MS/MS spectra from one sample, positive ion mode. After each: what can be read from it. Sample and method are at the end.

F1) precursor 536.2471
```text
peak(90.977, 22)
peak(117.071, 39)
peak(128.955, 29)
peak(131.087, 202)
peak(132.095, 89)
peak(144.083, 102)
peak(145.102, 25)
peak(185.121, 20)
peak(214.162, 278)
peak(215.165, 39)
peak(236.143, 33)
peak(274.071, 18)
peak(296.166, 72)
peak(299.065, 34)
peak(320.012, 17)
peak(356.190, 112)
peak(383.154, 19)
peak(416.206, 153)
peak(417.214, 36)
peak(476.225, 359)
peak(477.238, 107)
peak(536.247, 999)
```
Neutral losses: C2H4O2 to 476.225. Elutes at 4.7 min.

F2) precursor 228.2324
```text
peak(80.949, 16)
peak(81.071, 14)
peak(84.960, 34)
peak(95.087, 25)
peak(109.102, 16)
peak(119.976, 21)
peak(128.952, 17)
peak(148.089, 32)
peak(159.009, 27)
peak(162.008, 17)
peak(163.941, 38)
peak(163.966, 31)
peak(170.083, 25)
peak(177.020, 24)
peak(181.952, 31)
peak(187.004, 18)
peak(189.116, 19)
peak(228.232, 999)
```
Best ion formula, uncertain: C14H30NO+. A better scan would help confirm this. Elutes at 4.7 min.

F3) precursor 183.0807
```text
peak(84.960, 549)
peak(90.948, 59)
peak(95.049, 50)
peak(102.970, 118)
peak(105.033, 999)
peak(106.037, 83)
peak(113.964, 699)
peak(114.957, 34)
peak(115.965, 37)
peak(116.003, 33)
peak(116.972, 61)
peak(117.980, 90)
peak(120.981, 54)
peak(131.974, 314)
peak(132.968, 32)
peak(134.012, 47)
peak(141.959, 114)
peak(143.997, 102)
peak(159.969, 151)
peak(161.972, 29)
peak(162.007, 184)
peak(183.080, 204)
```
C13H10O, seen as [M+H]+; assigned to Benzophenone, O=C(c1ccccc1)c1ccccc1. Some main peaks are unassigned, so the spectrum may be mixed. Elutes at 4.7 min.

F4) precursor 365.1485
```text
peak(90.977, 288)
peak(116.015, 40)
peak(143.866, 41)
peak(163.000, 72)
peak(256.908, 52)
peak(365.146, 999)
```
Ion formula C19H22N2NaO4+; adduct and structure open. Another ion of the same compound would help confirm this. Elutes at 4.7 min.

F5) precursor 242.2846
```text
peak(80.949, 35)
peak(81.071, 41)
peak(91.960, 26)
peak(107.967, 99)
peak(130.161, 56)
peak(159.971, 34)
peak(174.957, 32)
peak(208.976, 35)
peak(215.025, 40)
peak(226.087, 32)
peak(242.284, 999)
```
Best ion formula, uncertain: C16H36N+. Elutes at 4.7 min.

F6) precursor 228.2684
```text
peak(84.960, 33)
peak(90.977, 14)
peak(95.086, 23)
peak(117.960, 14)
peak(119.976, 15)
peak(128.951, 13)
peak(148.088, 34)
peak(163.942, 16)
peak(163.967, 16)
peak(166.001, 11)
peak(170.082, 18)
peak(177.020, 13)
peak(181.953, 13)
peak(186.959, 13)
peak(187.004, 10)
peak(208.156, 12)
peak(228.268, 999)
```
Best ion formula, uncertain: C15H34N+. A better scan would help confirm this. Elutes at 4.8 min.

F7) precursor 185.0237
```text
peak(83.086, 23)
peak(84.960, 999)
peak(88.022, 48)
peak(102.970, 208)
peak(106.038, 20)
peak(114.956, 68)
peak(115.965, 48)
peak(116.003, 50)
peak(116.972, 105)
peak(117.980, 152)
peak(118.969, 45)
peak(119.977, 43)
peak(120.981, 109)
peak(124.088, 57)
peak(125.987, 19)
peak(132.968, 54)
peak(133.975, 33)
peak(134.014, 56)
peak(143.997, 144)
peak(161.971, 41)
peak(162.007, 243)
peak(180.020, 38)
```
Likely inorganic or metal-containing ion. Confidence 0.80. Elutes at 4.8 min.

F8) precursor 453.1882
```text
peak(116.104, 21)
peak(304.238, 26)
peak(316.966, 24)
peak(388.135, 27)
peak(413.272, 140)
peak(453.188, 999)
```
Ion formula C24H30NaO7+; adduct and structure open. Another ion of the same compound would help confirm this. Elutes at 4.8 min.

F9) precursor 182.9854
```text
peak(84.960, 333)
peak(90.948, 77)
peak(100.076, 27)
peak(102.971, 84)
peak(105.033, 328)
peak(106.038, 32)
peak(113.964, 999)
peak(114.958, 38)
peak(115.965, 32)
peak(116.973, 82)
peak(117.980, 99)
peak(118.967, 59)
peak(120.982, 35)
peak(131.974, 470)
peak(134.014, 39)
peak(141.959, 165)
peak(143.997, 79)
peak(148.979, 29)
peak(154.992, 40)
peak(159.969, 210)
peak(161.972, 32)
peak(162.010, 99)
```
Likely inorganic or metal-containing ion. Confidence 0.80. Elutes at 4.8 min.

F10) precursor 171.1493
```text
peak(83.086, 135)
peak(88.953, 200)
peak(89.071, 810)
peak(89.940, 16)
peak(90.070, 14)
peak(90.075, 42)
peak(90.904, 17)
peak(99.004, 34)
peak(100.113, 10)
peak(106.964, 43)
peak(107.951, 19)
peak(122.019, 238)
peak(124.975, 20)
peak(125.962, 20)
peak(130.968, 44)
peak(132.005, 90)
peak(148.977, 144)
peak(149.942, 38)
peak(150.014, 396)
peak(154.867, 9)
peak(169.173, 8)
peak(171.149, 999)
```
Best ion formula, uncertain: C9H19N2O+. A better scan would help confirm this. Elutes at 4.8 min.

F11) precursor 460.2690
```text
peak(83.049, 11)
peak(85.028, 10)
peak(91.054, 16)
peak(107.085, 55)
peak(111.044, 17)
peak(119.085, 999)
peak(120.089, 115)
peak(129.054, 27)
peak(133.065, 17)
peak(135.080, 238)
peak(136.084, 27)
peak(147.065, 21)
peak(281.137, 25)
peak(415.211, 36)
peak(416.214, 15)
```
Best ion formula, uncertain: C26H38NO6+. A better scan would help confirm this. Confidence 0.75. Elutes at 4.8 min.
Annotated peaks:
m/z 135.080 C9H11O+
m/z 119.085 C9H11+
m/z 107.085 C8H11+

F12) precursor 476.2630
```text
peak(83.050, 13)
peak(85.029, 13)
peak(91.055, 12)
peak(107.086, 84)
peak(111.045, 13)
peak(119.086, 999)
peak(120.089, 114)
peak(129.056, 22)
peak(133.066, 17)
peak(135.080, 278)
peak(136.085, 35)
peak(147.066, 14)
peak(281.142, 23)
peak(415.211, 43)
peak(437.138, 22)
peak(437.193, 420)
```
Unknown. Elutes at 4.8 min.

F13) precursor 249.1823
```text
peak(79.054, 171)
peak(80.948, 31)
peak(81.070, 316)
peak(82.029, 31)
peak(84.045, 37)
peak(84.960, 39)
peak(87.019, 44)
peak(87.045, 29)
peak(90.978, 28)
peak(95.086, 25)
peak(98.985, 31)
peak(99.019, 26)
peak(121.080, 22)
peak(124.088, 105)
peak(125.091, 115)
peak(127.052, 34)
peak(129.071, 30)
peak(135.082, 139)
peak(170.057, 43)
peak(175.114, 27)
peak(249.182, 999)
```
Likely formula C14H26O2 ([M+Na]+, ion C14H26NaO2+). Another ion of the same compound would help confirm this. Confidence 0.89. Elutes at 4.9 min.
Annotated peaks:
m/z 249.182 C14H26NaO2+ (precursor)
m/z 95.086 C7H11+
m/z 87.045 C4H7O2+
m/z 81.070 C6H9+
m/z 79.054 C6H7+

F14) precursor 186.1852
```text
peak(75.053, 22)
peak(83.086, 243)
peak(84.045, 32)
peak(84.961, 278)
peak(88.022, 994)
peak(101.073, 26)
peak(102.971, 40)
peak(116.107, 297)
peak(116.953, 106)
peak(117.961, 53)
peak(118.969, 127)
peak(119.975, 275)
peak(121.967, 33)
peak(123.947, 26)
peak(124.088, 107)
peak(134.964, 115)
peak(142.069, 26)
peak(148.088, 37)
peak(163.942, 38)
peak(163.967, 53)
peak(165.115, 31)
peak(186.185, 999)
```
Likely formula C11H23NO ([M+H]+, ion C11H24NO+). Some main peaks are unassigned, so the spectrum may be mixed. Elutes at 4.9 min.

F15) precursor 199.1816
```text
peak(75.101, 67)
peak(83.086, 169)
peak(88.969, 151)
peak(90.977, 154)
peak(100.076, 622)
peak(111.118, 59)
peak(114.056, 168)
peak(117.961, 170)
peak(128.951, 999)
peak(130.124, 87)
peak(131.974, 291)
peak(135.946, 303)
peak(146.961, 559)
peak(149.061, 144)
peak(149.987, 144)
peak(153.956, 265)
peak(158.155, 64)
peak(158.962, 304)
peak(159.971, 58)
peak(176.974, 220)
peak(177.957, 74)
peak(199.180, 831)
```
Best ion formula, uncertain: C11H23N2O+. The call may need more than this one scan. Some main peaks are unassigned, so the spectrum may be mixed. Elutes at 4.9 min.

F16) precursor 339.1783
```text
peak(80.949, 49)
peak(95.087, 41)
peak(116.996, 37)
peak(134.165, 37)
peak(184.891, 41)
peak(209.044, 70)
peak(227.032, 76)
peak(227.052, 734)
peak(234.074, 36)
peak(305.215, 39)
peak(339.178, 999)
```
Likely formula C16H28O6 ([M+Na]+, ion C16H28NaO6+). A better scan would help confirm this. Confidence 0.87. Elutes at 4.9 min.
Annotated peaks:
m/z 339.178 C16H28NaO6+ (precursor)
m/z 227.052 C8H12NaO6+

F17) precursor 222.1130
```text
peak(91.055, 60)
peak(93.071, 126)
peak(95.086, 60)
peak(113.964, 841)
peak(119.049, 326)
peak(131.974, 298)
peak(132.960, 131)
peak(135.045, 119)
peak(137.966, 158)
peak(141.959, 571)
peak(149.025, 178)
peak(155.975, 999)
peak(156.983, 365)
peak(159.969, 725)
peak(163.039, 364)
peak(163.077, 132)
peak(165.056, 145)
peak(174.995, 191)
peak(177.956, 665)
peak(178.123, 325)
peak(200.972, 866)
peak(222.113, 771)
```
Best ion formula, uncertain: C12H16NO3+. The call may need more than this one scan. Some main peaks are unassigned, so the spectrum may be mixed. Elutes at 4.9 min.

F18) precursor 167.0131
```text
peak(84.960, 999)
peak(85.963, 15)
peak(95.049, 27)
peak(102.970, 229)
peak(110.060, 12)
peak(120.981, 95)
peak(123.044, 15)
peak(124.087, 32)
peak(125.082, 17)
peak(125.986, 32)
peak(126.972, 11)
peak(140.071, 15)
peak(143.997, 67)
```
Probably not a sample metabolite as such: calcium adduct ion, CaC5H7N2O2+. Confidence 0.89. Elutes at 4.9 min.

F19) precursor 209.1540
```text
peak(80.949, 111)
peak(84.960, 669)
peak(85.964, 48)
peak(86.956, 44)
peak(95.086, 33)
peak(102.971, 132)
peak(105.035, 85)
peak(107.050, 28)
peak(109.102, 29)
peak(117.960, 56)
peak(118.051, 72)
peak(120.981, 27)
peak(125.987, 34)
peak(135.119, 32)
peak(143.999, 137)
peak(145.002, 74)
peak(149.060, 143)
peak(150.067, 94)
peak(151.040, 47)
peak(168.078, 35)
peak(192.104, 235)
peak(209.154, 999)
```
Best ion formula, uncertain: C13H21O2+. The call may need more than this one scan. Some main peaks are unassigned, so the spectrum may be mixed. Elutes at 4.9 min.

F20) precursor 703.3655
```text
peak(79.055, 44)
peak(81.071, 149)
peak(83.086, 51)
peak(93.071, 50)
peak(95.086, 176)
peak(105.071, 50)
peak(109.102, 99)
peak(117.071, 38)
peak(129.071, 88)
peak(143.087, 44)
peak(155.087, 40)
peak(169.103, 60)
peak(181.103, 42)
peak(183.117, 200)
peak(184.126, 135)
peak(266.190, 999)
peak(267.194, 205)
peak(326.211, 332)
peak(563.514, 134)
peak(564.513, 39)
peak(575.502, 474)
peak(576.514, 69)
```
No confident match or formula. Elutes at 5.0 min.

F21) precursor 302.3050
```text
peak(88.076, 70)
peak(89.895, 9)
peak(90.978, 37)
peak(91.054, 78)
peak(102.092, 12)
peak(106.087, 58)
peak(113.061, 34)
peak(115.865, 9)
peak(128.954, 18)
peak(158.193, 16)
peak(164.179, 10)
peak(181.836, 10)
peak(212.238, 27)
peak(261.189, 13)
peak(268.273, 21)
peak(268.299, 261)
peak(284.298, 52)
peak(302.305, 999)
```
Ion formula C18H40NO2+; adduct and structure open. A better scan would help confirm this. Elutes at 5.0 min.

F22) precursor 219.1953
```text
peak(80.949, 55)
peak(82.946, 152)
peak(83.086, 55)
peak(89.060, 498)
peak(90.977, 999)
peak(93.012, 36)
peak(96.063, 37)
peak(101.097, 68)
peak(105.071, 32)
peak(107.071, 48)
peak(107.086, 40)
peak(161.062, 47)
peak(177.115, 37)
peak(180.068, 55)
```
Likely formula C12H26O3 ([M+H]+, ion C12H27O3+). Some main peaks are unassigned, so the spectrum may be mixed. Elutes at 5.0 min.

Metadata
Source: Zea mays with Bacillus subtilis
Mass spectrometer: Q-Exactive
Preparation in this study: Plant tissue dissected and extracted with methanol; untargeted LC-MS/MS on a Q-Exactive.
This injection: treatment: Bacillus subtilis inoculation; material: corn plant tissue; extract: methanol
Dataset: Corn-Bacillus Interaction V
